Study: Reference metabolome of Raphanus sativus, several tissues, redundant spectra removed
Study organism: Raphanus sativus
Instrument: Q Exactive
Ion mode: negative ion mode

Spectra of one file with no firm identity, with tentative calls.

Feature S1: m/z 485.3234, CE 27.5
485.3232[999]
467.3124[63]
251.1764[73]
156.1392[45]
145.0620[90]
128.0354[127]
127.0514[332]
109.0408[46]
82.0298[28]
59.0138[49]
C25H45N2O7-; most likely C25H46N2O7 as [M-H]-. No structure assigned. Likely class: Carboxylic acids and derivatives.
Peak formulas, by exact mass: m/z 59.0138 C2H3O2-; m/z 82.0298 C4H4NO-; m/z 109.0408 C5H5N2O-; m/z 127.0514 C5H7N2O2-; m/z 128.0354 C5H6NO3-; m/z 145.0620 C5H9N2O3-; m/z 156.1392 C9H18NO-; m/z 251.1764 C14H23N2O2-; m/z 485.3232 C25H45N2O7- precursor

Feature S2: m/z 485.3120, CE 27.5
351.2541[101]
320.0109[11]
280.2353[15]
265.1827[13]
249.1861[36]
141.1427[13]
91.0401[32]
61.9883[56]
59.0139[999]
C26H45O8-; most likely C26H46O8 as [M-H]-. No structure assigned.
Peak formulas, by exact mass: m/z 59.0139 C2H3O2-; m/z 351.2541 C21H35O4-

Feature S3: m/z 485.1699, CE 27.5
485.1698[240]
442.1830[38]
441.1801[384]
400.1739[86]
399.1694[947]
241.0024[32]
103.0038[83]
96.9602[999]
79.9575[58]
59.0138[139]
Ion formula probably C19H33O12S-.
Peak formulas, by exact mass: m/z 59.0138 C2H3O2-; m/z 96.9602 HO4S-; m/z 103.0038 C3H3O4-; m/z 399.1694 C16H31O9S-; m/z 441.1801 C18H33O10S-; m/z 485.1698 C19H33O12S- precursor

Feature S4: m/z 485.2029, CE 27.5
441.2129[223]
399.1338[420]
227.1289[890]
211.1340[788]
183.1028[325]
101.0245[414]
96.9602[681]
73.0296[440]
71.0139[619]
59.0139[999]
Ion formula probably C23H33O11-.
Peak formulas, by exact mass: m/z 59.0139 C2H3O2-; m/z 71.0139 C3H3O2-; m/z 73.0296 C3H5O2-; m/z 101.0245 C4H5O3-; m/z 183.1028 C10H15O3-; m/z 211.1340 C12H19O3-; m/z 227.1289 C12H19O4-; m/z 441.2129 C22H33O9-

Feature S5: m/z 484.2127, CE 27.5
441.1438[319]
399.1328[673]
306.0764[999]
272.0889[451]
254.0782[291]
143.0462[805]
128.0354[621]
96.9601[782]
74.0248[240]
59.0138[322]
C22H34N3O7S-; most likely C22H35N3O7S as [M-H]-. No structure assigned. Likely class: Carboxylic acids and derivatives.
Peak formulas, by exact mass: m/z 59.0138 C2H3O2-; m/z 74.0248 C2H4NO2-; m/z 96.9601 HO4S-; m/z 128.0354 C5H6NO3-; m/z 143.0462 C5H7N2O3-; m/z 254.0782 C10H12N3O5-; m/z 272.0889 C10H14N3O6-; m/z 306.0764 C10H16N3O6S-

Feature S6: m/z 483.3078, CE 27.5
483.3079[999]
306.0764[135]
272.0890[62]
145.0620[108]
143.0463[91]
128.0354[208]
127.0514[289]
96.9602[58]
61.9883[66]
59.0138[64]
Small ions: 145.0620 C5H9N2O3-, 143.0463 C5H7N2O3-, 128.0354 C5H6NO3-, 127.0514 C5H7N2O2-, 59.0138 C2H3O2-.

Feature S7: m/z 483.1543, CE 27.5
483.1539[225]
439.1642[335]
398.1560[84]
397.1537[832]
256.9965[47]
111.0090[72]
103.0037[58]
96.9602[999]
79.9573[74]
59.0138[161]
Precursor loses C3H2O3 to 397.1537. Small ions: 111.0090 C5H3O3-, 103.0037 C3H3O4-, 59.0138 C2H3O2-.

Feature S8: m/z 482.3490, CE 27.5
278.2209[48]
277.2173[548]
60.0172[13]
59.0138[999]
Ion formula probably C27H48NO6-.
Peak formulas, by exact mass: m/z 59.0138 C2H3O2-; m/z 277.2173 C18H29O2-

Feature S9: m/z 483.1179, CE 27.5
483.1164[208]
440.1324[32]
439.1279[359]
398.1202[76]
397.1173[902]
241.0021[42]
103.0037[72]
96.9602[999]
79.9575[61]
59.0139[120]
Precursor loses C3H2O3 to 397.1173. Small ions: 103.0037 C3H3O4-, 59.0139 C2H3O2-.

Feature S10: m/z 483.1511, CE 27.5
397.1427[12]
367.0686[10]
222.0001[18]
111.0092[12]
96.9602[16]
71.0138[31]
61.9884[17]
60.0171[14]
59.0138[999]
Ion formula probably C22H27O12-.
Peak formulas, by exact mass: m/z 59.0138 C2H3O2-

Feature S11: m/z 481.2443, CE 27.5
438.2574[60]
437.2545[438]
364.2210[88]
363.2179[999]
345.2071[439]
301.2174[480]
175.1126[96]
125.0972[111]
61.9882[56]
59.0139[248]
Ion formula probably C25H37O9-.
Peak formulas, by exact mass: m/z 59.0139 C2H3O2-; m/z 125.0972 C8H13O-; m/z 175.1126 C12H15O-; m/z 301.2174 C20H29O2-; m/z 345.2071 C21H29O4-; m/z 363.2179 C21H31O5-; m/z 437.2545 C24H37O7-

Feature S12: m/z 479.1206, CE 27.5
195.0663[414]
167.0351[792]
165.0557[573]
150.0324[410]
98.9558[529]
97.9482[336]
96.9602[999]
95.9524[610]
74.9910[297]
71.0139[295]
Small ions: 71.0139 C3H3O2-.

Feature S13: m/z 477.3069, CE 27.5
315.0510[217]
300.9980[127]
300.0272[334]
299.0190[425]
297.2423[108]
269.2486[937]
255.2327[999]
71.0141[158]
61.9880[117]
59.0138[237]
Small ions: 71.0141 C3H3O2-, 59.0138 C2H3O2-.

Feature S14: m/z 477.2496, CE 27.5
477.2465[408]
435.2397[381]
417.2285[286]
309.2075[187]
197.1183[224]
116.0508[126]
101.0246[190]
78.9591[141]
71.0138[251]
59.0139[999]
Ion formula probably C26H37O8-.
Peak formulas, by exact mass: m/z 59.0139 C2H3O2-; m/z 71.0138 C3H3O2-; m/z 101.0246 C4H5O3-; m/z 197.1183 C11H17O3-; m/z 309.2075 C18H29O4-; m/z 417.2285 C24H33O6-; m/z 435.2397 C24H35O7-; m/z 477.2465 C26H37O8- precursor

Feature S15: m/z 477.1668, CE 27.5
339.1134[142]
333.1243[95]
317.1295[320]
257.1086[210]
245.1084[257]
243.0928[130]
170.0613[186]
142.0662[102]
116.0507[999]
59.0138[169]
Ion formula probably C26H25N2O7-.
Peak formulas, by exact mass: m/z 59.0138 C2H3O2-; m/z 116.0507 C8H6N-; m/z 142.0662 C10H8N-; m/z 170.0613 C11H8NO-; m/z 243.0928 C17H11N2-; m/z 245.1084 C17H13N2-; m/z 257.1086 C18H13N2-; m/z 317.1295 C20H17N2O2-

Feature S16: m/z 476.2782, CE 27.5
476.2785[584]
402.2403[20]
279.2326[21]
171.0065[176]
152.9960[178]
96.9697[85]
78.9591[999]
Likely GP-NAE 18:2, CCCCCC=CCC=CCCCCCCCC(=O)NCCOP(=O)(O)OCC(O)CO or a close isomer (C23H44NO7P, [M-H]-). Likely class: Glycerophospholipids.
Peak formulas, by exact mass: m/z 78.9591 O3P-; m/z 96.9697 H2O4P-; m/z 152.9960 C3H6O5P-; m/z 171.0065 C3H8O6P-; m/z 476.2785 C23H43NO7P- precursor
Chance of each structure for C23H44NO7P [M-H]-: GP-NAE 18:2, CCCCCC=CCC=CCCCCCCCC(=O)NCCOP(=O)(O)OCC(O)CO 78%; other 22%

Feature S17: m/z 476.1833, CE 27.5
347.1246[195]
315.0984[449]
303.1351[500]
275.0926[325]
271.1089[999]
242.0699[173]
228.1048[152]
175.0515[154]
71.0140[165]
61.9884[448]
Small ions: 71.0140 C3H3O2-.

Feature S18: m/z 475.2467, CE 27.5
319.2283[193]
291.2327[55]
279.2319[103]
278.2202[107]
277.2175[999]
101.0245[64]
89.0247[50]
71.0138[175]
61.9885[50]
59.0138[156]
Ion formula probably C24H40ClO7-.
Peak formulas, by exact mass: m/z 59.0138 C2H3O2-; m/z 71.0138 C3H3O2-; m/z 89.0247 C3H5O3-; m/z 101.0245 C4H5O3-; m/z 277.2175 C18H29O2-; m/z 291.2327 C19H31O2-; m/z 319.2283 C20H31O3-

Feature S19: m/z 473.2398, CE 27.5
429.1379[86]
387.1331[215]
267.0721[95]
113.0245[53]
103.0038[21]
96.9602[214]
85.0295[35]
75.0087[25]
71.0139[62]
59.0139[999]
Ion formula probably C23H37O10-.
Peak formulas, by exact mass: m/z 59.0139 C2H3O2-; m/z 71.0139 C3H3O2-; m/z 113.0245 C5H5O3-; m/z 267.0721 C9H15O9-

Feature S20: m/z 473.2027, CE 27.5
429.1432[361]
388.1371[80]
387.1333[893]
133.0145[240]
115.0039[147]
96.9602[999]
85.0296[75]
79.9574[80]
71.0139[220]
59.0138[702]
Small ions: 115.0039 C4H3O4-, 85.0296 C4H5O2-, 71.0139 C3H3O2-, 59.0138 C2H3O2-.

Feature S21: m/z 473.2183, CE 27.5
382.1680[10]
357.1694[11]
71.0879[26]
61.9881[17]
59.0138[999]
Ion formula probably C26H33O8-.
Peak formulas, by exact mass: m/z 59.0138 C2H3O2-
Chance of each structure for C24H30O6 [M+CH3COO]-: CC(=O)OCC(=O)C1(O)C(C)CC2C3CCC4=CC(=O)C=CC4(C)C3C(=O)CC21C 14%; other 86%

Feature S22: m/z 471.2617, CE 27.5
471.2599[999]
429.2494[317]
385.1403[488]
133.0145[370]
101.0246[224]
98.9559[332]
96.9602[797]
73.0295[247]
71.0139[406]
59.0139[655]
Small ions: 101.0246 C4H5O3-, 73.0295 C3H5O2-, 71.0139 C3H3O2-, 59.0139 C2H3O2-.

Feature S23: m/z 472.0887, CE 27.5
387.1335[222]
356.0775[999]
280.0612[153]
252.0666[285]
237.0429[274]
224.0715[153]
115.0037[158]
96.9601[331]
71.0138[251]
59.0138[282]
Ion formula probably C22H18NO11-.
Peak formulas, by exact mass: m/z 59.0138 C2H3O2-; m/z 71.0138 C3H3O2-; m/z 115.0037 C4H3O4-; m/z 224.0715 C14H10NO2-; m/z 252.0666 C15H10NO3-; m/z 356.0775 C18H14NO7-

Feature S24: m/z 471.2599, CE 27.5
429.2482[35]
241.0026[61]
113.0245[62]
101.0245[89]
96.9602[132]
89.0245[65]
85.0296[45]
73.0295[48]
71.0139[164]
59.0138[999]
C24H39O9-; most likely C24H40O9 as [M-H]-. No structure assigned.
Peak formulas, by exact mass: m/z 59.0138 C2H3O2-; m/z 71.0139 C3H3O2-; m/z 73.0295 C3H5O2-; m/z 85.0296 C4H5O2-; m/z 89.0245 C3H5O3-; m/z 101.0245 C4H5O3-; m/z 113.0245 C5H5O3-

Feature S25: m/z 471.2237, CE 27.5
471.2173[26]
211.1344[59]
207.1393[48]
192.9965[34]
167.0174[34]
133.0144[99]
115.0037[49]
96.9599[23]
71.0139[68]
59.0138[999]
Small ions: 71.0139 C3H3O2-, 59.0138 C2H3O2-.

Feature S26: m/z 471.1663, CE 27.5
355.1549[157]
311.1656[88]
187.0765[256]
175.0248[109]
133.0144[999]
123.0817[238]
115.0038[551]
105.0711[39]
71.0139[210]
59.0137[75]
Small ions: 123.0817 C8H11O-, 115.0038 C4H3O4-, 71.0139 C3H3O2-, 59.0137 C2H3O2-.

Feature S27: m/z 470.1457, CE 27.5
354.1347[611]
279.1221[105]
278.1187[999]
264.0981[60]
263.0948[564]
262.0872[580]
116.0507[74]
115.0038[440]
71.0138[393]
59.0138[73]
Ion formula probably C24H24NO9-.
Peak formulas, by exact mass: m/z 59.0138 C2H3O2-; m/z 71.0138 C3H3O2-; m/z 115.0038 C4H3O4-; m/z 116.0507 C8H6N-; m/z 262.0872 C17H12NO2-; m/z 278.1187 C18H16NO2-; m/z 354.1347 C20H20NO5-

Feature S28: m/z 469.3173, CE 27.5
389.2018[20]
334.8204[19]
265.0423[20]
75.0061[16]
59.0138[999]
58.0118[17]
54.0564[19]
Ion formula probably C26H45O7-.
Peak formulas, by exact mass: m/z 59.0138 C2H3O2-

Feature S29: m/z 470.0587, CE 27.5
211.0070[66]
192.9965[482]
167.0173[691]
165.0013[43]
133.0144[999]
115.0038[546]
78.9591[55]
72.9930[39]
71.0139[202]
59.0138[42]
Small ions: 115.0038 C4H3O4-, 71.0139 C3H3O2-.

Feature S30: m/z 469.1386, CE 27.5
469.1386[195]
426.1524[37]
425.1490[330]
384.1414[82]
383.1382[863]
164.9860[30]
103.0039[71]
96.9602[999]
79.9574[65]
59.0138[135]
Candidate ion formulas, none certain: C18H29O12S-, score 0.38. Precursor loses CO2 to 425.1490, C3H2O3 to 383.1382. Small ions: 103.0039 C3H3O4-, 59.0138 C2H3O2-.
